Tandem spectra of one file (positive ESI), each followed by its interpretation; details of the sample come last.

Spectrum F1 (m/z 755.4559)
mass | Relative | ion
87.0439 | 1 | C4H7O2+
233.1886 | 1 | C16H25O+
277.2152 | 1 | C18H29O2+
752.5135 | 1 | 
755.4558 | 100 | precursor
ID: Ion C38H68NaO13+, likely [M+Na]+ of C38H68O13; structure open. Another ion of the same compound would help confirm this. Estimated probability 0.88. It comes off at 7.1 min.

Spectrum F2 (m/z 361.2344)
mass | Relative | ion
79.0544 | 3 | C6H7+
107.0830 | 6 | 
119.0870 | 3 | 
121.1001 | 5 | C9H13+
123.1142 | 3 | 
135.1169 | 15 | C10H15+
149.1336 | 8 | 
163.1474 | 6 | C12H19+
177.1637 | 4 | C13H21+
181.1212 | 3 | C11H17O2+
203.1785 | 4 | C15H23+
239.1322 | 4 | 
275.1480 | 3 | 
361.2329 | 100 | precursor
ID: Ion formula probably C20H34NaO4+. Class: Prenol lipids. Estimated probability 0.90. It comes off at 6.8 min.

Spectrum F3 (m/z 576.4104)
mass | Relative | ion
89.0596 | 42 | C4H9O2+
121.0643 | 37 | C8H9O+
133.0853 | 82 | 
147.0800 | 23 | C10H11O+
165.0904 | 47 | C10H13O2+
177.1117 | 36 | C8H17O4+
209.1165 | 19 | C12H17O3+
233.1895 | 81 | C16H25O+
234.1928 | 15 | 
277.2157 | 100 | C18H29O2+
278.2193 | 21 | 
447.2576 | 25 | C22H39O9+
559.3835 | 33 | C30H55O9+ (loss of NH3)
576.4100 | 14 | precursor
ID: [M+NH4]+ of C30H54O9; best candidate, uncertain: Anapoe-X-114, CC(C)(C)CC(C)(C)c1ccc(OCCOCCOCCOCCOCCOCCOCCOCCO)cc1. Class: Benzene and substituted derivatives. Estimated probability 0.59. It comes off at 6.7 min.
Chance of each structure for C30H54O9 [M+NH4]+: Anapoe-X-114, CC(C)(C)CC(C)(C)c1ccc(OCCOCCOCCOCCOCCOCCOCCOCCO)cc1, p=0.59; something else, p=0.41

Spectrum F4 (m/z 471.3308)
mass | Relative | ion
89.0596 | 38 | 
121.0642 | 100 | C8H9O+
122.0674 | 10 | 
133.0853 | 40 | 
147.0798 | 36 | C10H11O+
149.0956 | 12 | C10H13O+
165.0903 | 59 | C10H13O2+
177.1138 | 11 | 
209.1163 | 14 | C12H17O3+
233.1891 | 100 | C16H25O+
234.1926 | 19 | 
277.2154 | 55 | C18H29O2+
278.2189 | 12 | 
359.2057 | 11 | C18H31O7+
ID: [M+H]+ of C26H46O7; best candidate, uncertain: CC(C)(C)CC(C)(C)c1ccc(OCCOCCOCCOCCOCCOCCO)cc1. Class: Benzene and substituted derivatives. Estimated probability 0.64. It comes off at 6.6 min.
Chance of each structure for C26H46O7 [M+H]+: CC(C)(C)CC(C)(C)c1ccc(OCCOCCOCCOCCOCCOCCO)cc1, p=0.64; something else, p=0.36

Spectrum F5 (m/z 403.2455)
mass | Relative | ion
129.0177 | 5 | C5H5O4+
139.0024 | 2 | 
157.0063 | 1 | 
157.0624 | 1 | C9H10NaO+
185.0800 | 1 | C9H13O4+
291.1203 | 5 | C14H20NaO5+
293.1307 | 1 | 
311.2956 | 2 | 
403.2443 | 100 | precursor
ID: Ion formula probably C22H36NaO5+. A better scan would help confirm this. Estimated probability 0.85. It comes off at 7.3 min.
Chance of each structure for C22H36O5 [M+Na]+: C=C1CCC(C(C)C)C2C1C1CC(C)(O)C(OC(C)=O)CCC(C)(O)C2O1, p=0.08; CC(=O)OC1(C)CCC(C(C)C)C2C3OC(CC4(C)OC3(C)CCC4O)C21, p=0.07; CC(=O)OCC=C(CO)CCC1OC1(C)CCC=C(C)C(=O)CCC(C)C (in silico), p=0.05; something else, p=0.80

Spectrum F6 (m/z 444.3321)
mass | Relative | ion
89.0594 | 25 | 
121.0639 | 100 | C8H9O+
122.0682 | 10 | 
133.0853 | 44 | 
135.0797 | 9 | C9H11O+
147.0800 | 21 | C10H11O+
149.0954 | 9 | C10H13O+
163.1124 | 9 | 
165.0901 | 67 | C10H13O2+
209.1163 | 26 | C12H17O3+
233.1899 | 44 | C16H25O+
277.2159 | 29 | 
315.1783 | 51 | C16H27O6+
337.1614 | 14 | 
ID: [M+NH4]+ of C24H42O6; best candidate, uncertain: CC(C)(C)CC(C)(C)c1ccc(OCCOCCOCCOCCOCCO)cc1. Estimated probability 0.67. It comes off at 6.8 min.
Chance of each structure for C24H42O6 [M+NH4]+: CC(C)(C)CC(C)(C)c1ccc(OCCOCCOCCOCCOCCO)cc1, p=0.67; CCCCCC(C)(C)c1ccc(OCCOCCOCCOCCOCCO)cc1, p=0.04; something else, p=0.29

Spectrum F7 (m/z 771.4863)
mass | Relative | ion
89.0591 | 1 | C4H9O2+
133.0851 | 1 | 
247.2057 | 1 | C17H27O+
291.2327 | 1 | 
399.2875 | 2 | C26H39O3+
768.5425 | 1 | 
769.4631 | 1 | 
771.4880 | 100 | precursor
ID: Ion formula probably C39H72NaO13+. Another ion of the same compound would help confirm this. Estimated probability 0.71. It comes off at 6.9 min.

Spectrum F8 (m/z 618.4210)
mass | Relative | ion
87.0442 | 100 | C4H7O2+
121.0645 | 17 | C8H9O+
133.0846 | 11 | 
147.0801 | 15 | C10H11O+
165.0903 | 23 | C10H13O2+
219.1211 | 13 | C10H19O5+
233.1893 | 53 | C16H25O+
277.2155 | 64 | C18H29O2+
278.2198 | 16 | 
475.9930 | 11 | 
477.9883 | 21 | 
540.0067 | 43 | 
558.0167 | 15 | 
618.4213 | 63 | precursor
ID: Tentatively CCCCCCCCc1ccc(OCCOCCOCCOCCOCCOCCOCCOCCOC(C)=O)cc1 or a related isomer (C32H56O10, [M+NH4]+). Estimated probability 0.51. It comes off at 7.2 min.
Chance of each structure for C32H56O10 [M+NH4]+: CCCCCCCCc1ccc(OCCOCCOCCOCCOCCOCCOCCOCCOC(C)=O)cc1, p=0.28; CC(=O)OCCOCCOCCOCCOCCOCCOCCOCCOc1ccc(C(C)(C)CC(C)(C)C)cc1 (in silico), p=0.11; something else, p=0.61

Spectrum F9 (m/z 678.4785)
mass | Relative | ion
89.0596 | 40 | C4H9O2+
121.0653 | 17 | C8H9O+
133.0857 | 94 | 
147.0793 | 20 | C10H11O+
165.0912 | 39 | C10H13O2+
177.1108 | 54 | C8H17O4+
209.1180 | 18 | 
247.2053 | 74 | C17H27O+
248.2106 | 19 | 
291.2317 | 100 | C19H31O2+
292.2355 | 20 | 
335.2578 | 20 | C21H35O3+
661.4539 | 42 | 
678.4775 | 48 | precursor
ID: Tentatively CCCCCCCCCc1ccc(OCCOCCOCCOCCOCCOCCOCCOCCOCCOCCO)cc1 or a related isomer (C35H64O11, [M+NH4]+). Estimated probability 0.51. It comes off at 6.9 min.
Chance of each structure for C35H64O11 [M+NH4]+: CCCCCCCCCc1ccc(OCCOCCOCCOCCOCCOCCOCCOCCOCCOCCO)cc1, p=0.27; CCCCCCC(C)(C)c1ccc(OCCOCCOCCOCCOCCOCCOCCOCCOCCOCCO)cc1, p=0.16; CC(C)CC(C)CC(C)c1ccc(OCCOCCOCCOCCOCCOCCOCCOCCOCCOCCO)cc1, p=0.04; something else, p=0.53

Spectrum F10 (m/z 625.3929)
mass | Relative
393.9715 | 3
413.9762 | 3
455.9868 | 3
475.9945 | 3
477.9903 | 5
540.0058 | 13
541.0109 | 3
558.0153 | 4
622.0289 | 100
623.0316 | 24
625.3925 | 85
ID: Ion formula probably C32H58NaO10+. Another ion of the same compound would help confirm this. Some main peaks are unassigned, so the spectrum may be mixed. It comes off at 6.8 min.

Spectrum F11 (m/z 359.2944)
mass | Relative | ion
81.0704 | 24 | C6H9+
95.0857 | 41 | C7H11+
107.0844 | 28 | C8H11+
109.1002 | 44 | C8H13+
121.1006 | 55 | C9H13+
133.1006 | 30 | 
135.1167 | 100 | C10H15+
149.1320 | 78 | C11H17+
163.1479 | 44 | C12H19+
175.1469 | 23 | C13H19+
177.1620 | 20 | 
195.1361 | 27 | 
249.1840 | 19 | C16H25O2+
359.2924 | 34 | precursor
ID: Tentatively Lithocholic acid, CC(CCC(=O)O)C1CCC2C3CCC4CC(O)CCC4(C)C3CCC12C or a related isomer (C24H40O3, [M+H-H2O]+). Class: Steroids and steroid derivatives. Estimated probability 0.54. It comes off at 6.8 min.
Chance of each structure for C24H40O3 [M+H-H2O]+: Lithocholic acid, CC(CCC(=O)O)C1CCC2C3CCC4CC(O)CCC4(C)C3CCC12C, p=0.47; CC(CCC(=O)O)C1CCC2C3CCC4CCCC(O)C4(C)C3CCC12C, p=0.04; CC(CCC1CCC2C3CCC4CC(O)CCC4(C)C3CCC12C)C(=O)O, p=0.03; something else, p=0.46

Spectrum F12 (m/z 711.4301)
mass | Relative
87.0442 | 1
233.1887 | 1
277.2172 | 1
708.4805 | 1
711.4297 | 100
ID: Ion formula probably C36H64NaO12+. It comes off at 7.1 min.

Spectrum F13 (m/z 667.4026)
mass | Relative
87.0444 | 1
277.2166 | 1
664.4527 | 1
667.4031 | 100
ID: Ion formula C34H60NaO11+; adduct and structure open. Another ion of the same compound would help confirm this. It comes off at 7.1 min.

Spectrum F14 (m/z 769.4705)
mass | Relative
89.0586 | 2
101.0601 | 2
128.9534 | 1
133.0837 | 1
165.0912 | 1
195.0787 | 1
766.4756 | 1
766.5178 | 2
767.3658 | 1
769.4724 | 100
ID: Ion formula C39H70NaO13+; adduct and structure open. Another ion of the same compound would help confirm this. It comes off at 7.4 min.

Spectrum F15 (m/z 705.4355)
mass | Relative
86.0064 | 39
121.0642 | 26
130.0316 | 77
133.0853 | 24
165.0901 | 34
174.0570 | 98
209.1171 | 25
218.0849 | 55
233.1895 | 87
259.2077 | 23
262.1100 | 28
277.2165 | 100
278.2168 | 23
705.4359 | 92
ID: Fragments with one fitting formula: 121.0642 C8H9O+. It comes off at 7.3 min.

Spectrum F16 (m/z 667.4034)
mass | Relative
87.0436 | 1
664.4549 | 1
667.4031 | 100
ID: Ion formula C34H60NaO11+; adduct and structure open. Another ion of the same compound would help confirm this. It comes off at 7.1 min.

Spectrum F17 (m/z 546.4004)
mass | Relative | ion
89.0594 | 37 | 
121.0644 | 62 | C8H9O+
133.0850 | 88 | 
147.0793 | 32 | C10H11O+
165.0896 | 55 | C10H13O2+
177.1122 | 33 | 
209.1181 | 27 | 
247.2058 | 96 | C17H27O+
248.2090 | 18 | 
291.2309 | 100 | C19H31O2+
335.2578 | 19 | 
403.2299 | 50 | C20H35O8+
461.2652 | 16 | 
529.3732 | 15 | C29H53O8+ (loss of NH3)
ID: Tentatively CCCCCCCCCc1ccc(OCCOCCOCCOCCOCCOCCOCCO)cc1 or a related isomer (C29H52O8, [M+NH4]+). Class: Benzene and substituted derivatives. Estimated probability 0.52. It comes off at 7.0 min.
Chance of each structure for C29H52O8 [M+NH4]+: CCCCCCCCCc1ccc(OCCOCCOCCOCCOCCOCCOCCO)cc1, p=0.21; CCCCCCC(C)(C)c1ccc(OCCOCCOCCOCCOCCOCCOCCO)cc1, p=0.18; something else, p=0.61

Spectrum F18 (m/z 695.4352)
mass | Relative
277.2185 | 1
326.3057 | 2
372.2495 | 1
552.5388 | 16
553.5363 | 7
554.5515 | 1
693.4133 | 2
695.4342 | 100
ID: Ion formula probably C36H64NaO11+. Another ion of the same compound would help confirm this. It comes off at 7.7 min.

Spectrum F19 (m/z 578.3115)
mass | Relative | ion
89.0601 | 1 | 
121.0659 | 1 | 
133.0860 | 2 | 
233.1882 | 1 | 
277.2135 | 1 | C16H30NaO2+
321.2360 | 1 | 
447.2592 | 1 | C23H38NNaO6+•
466.1852 | 1 | C21H33NNaO7S+
519.3276 | 3 | C28H48NaO7+ (loss of CHNS)
520.3314 | 1 | 
575.4175 | 1 | 
576.4126 | 1 | 
578.3121 | 100 | precursor
ID: Ion formula probably C29H49NNaO7S+. Another ion of the same compound would help confirm this. Estimated probability 0.73. It comes off at 7.4 min.

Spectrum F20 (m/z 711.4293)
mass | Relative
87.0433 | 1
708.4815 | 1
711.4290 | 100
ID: Ion formula C36H64NaO12+; adduct and structure open. Another ion of the same compound would help confirm this. It comes off at 7.1 min.

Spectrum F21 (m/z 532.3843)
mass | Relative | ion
89.0597 | 45 | 
121.0643 | 55 | C8H9O+
133.0854 | 81 | 
147.0799 | 28 | C10H11O+
165.0902 | 63 | C10H13O2+
177.1117 | 33 | 
209.1164 | 25 | C12H17O3+
233.1894 | 96 | C16H25O+ from *CCOc1ccc(C(C)(C)CC(C)(C)C)cc1
234.1927 | 16 | 
277.2157 | 100 | C18H29O2+ from *CCOCCOc1ccc(C(C)(C)CC(C)(C)C)cc1
278.2190 | 22 | 
321.2414 | 12 | 
403.2318 | 42 | C20H35O8+ from *c1ccc(OCCOCCOCCOCCOCCOCCOCCO)cc1
515.3576 | 28 | C28H51O8+ (loss of NH3)
ID: Likely CC(C)(C)CC(C)(C)c1ccc(OCCOCCOCCOCCOCCOCCOCCO)cc1 (C28H50O8, [M+NH4]+). Class: Benzene and substituted derivatives. Estimated probability 0.76. It comes off at 6.7 min.
Chance of each structure for C28H50O8 [M+NH4]+: CC(C)(C)CC(C)(C)c1ccc(OCCOCCOCCOCCOCCOCCOCCO)cc1, p=0.76; something else, p=0.24

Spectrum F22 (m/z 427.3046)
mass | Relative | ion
89.0596 | 27 | 
93.0695 | 10 | C7H9+
121.0642 | 100 | C8H9O+
122.0673 | 10 | 
133.0852 | 25 | 
147.0798 | 23 | C10H11O+
149.0951 | 6 | C10H13O+
165.0905 | 50 | C10H13O2+
166.0933 | 5 | 
209.1158 | 10 | C12H17O3+
233.1892 | 61 | C16H25O+
234.1918 | 12 | 
277.2157 | 24 | C18H29O2+
315.1786 | 13 | C16H27O6+
ID: [M+H]+ of C24H42O6; best candidate, uncertain: CC(C)(C)CC(C)(C)c1ccc(OCCOCCOCCOCCOCCO)cc1. Class: Benzene and substituted derivatives. Estimated probability 0.66. It comes off at 6.6 min.
Chance of each structure for C24H42O6 [M+H]+: CC(C)(C)CC(C)(C)c1ccc(OCCOCCOCCOCCOCCO)cc1, p=0.66; CCCCCC(C)(C)c1ccc(OCCOCCOCCOCCOCCO)cc1, p=0.04; something else, p=0.30

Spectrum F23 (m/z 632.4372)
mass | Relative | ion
101.0594 | 100 | C5H9O2+
102.0611 | 4 | 
121.0643 | 7 | C8H9O+
133.0855 | 6 | 
145.0858 | 7 | C7H13O3+
147.0795 | 8 | C10H11O+
165.0914 | 8 | C10H13O2+
233.1374 | 3 | 
233.1893 | 21 | C16H25O+
234.1928 | 4 | 
277.2161 | 20 | C18H29O2+
278.2214 | 5 | 
629.3727 | 4 | 
632.4373 | 34 | precursor
ID: Tentatively CCCCCCCCc1ccc(OCCOCCOCCOCCOCCOCCOCCOCCC(=O)OCC)cc1 or a related isomer (C33H58O10, [M+NH4]+). Estimated probability 0.51. It comes off at 7.4 min.
Chance of each structure for C33H58O10 [M+NH4]+: CCC(=O)OCCOCCOCCOCCOCCOCCOCCOCCOc1ccc(C(C)(C)CC(C)(C)C)cc1 (in silico), p=0.08; CCCCCCCCc1ccc(OCCOCCOCCOCCOCCOCCOCCOCCC(=O)OCC)cc1, p=0.03; something else, p=0.89

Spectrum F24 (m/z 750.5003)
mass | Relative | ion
87.0439 | 77 | C4H7O2+
121.0637 | 10 | C8H9O+
131.0702 | 11 | C6H11O3+
133.0846 | 11 | 
147.0800 | 9 | C10H11O+
165.0910 | 16 | C10H13O2+
175.0956 | 9 | C8H15O4+
219.1223 | 19 | C10H19O5+
233.1894 | 46 | C16H25O+
234.1927 | 8 | 
277.2155 | 57 | C18H29O2+
278.2191 | 9 | 
321.2433 | 7 | 
750.4984 | 100 | precursor
ID: Tentatively CCCCCCCCc1ccc(OCCOCCOCCOCCOCCOCCOCCOCCOCCOCCOCCOC(C)=O)cc1 or a related isomer (C38H68O13, [M+NH4]+). Estimated probability 0.51. It comes off at 7.1 min.
Chance of each structure for C38H68O13 [M+NH4]+: CCCCCCCCc1ccc(OCCOCCOCCOCCOCCOCCOCCOCCOCCOCCOCCOC(C)=O)cc1, p=0.30; CC(=O)OCCOCCOCCOCCOCCOCCOCCOCCOCCOCCOCCOc1ccc(C(C)(C)CC(C)(C)C)cc1 (in silico), p=0.11; something else, p=0.59

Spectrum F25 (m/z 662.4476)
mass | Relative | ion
87.0440 | 100 | C4H7O2+
121.0647 | 15 | C8H9O+
131.0700 | 8 | C6H11O3+
133.0856 | 11 | 
147.0799 | 15 | C10H11O+
165.0905 | 19 | C10H13O2+
209.1160 | 7 | C12H17O3+
219.1228 | 17 | C10H19O5+
233.1896 | 56 | C16H25O+
234.1926 | 9 | 
277.2160 | 62 | C18H29O2+
278.2191 | 15 | 
321.2401 | 7 | C20H33O3+
662.4468 | 69 | precursor
ID: Tentatively CCCCCCCCc1ccc(OCCOCCOCCOCCOCCOCCOCCOCCOCCOC(C)=O)cc1 or a related isomer (C34H60O11, [M+NH4]+). Estimated probability 0.52. It comes off at 7.1 min.
Chance of each structure for C34H60O11 [M+NH4]+: CCCCCCCCc1ccc(OCCOCCOCCOCCOCCOCCOCCOCCOCCOC(C)=O)cc1, p=0.22; CC(=O)OCCOCCOCCOCCOCCOCCOCCOCCOCCOc1ccc(C(C)(C)CC(C)(C)C)cc1 (in silico), p=0.06; something else, p=0.72

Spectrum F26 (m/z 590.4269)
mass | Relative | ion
89.0598 | 53 | 
121.0636 | 36 | C8H9O+
133.0853 | 98 | 
147.0806 | 26 | C10H11O+
149.0958 | 14 | C10H13O+
165.0902 | 50 | C10H13O2+
177.1112 | 46 | 
209.1165 | 14 | C12H17O3+
247.2051 | 90 | C17H27O+
248.2078 | 24 | 
291.2316 | 100 | C19H31O2+
292.2338 | 29 | 
447.2587 | 26 | C22H39O9+
573.3961 | 27 | C31H57O9+ (loss of NH3)
ID: Tentatively CCCCCCCCCc1ccc(OCCOCCOCCOCCOCCOCCOCCOCCO)cc1 or a related isomer (C31H56O9, [M+NH4]+). Class: Benzene and substituted derivatives. Estimated probability 0.52. It comes off at 7.0 min.
Chance of each structure for C31H56O9 [M+NH4]+: CCCCCCC(C)(C)c1ccc(OCCOCCOCCOCCOCCOCCOCCOCCO)cc1, p=0.19; CCCCCCCCCc1ccc(OCCOCCOCCOCCOCCOCCOCCOCCO)cc1, p=0.19; something else, p=0.62

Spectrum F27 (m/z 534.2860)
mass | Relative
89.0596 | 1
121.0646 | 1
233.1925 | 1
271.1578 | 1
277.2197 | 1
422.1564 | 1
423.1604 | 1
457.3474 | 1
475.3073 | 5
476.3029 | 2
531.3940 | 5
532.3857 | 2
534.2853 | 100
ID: Ion formula probably C27H45NNaO6S+. A better scan would help confirm this. It comes off at 7.4 min.

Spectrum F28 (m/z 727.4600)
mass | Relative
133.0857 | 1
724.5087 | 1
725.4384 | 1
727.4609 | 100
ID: Ion formula probably C37H68NaO12+. A better scan would help confirm this. It comes off at 6.9 min.

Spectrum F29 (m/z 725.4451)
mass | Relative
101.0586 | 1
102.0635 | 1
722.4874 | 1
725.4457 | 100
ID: Ion formula C37H66NaO12+; adduct and structure open. Another ion of the same compound would help confirm this. It comes off at 7.4 min.

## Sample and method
Species: Homo sapiens
Acquired on: maXis
Preparation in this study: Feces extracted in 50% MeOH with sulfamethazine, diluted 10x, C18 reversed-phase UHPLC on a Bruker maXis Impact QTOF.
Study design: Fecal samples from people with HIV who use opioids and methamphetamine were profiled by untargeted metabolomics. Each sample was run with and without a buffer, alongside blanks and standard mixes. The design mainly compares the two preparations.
Treatment: with buffer
Extract: 50% methanol
Material: feces
Clinical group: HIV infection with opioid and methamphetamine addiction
Method: C18 RP-UHPLC, Bruker maXis Impact
Project: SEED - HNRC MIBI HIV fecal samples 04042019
Keywords: CMI, SEED, HIV, fecal, Human
